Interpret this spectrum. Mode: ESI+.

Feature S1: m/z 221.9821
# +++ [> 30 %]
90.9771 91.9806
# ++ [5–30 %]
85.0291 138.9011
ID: Likely inorganic or metal-containing ion. Estimated probability 0.65. RT 34 s.

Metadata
Source given for the study: environmental samples
Instrument: Q Exactive
Preparation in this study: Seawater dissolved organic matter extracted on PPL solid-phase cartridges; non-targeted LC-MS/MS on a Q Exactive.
Extract: PPL solid-phase extraction
Setting: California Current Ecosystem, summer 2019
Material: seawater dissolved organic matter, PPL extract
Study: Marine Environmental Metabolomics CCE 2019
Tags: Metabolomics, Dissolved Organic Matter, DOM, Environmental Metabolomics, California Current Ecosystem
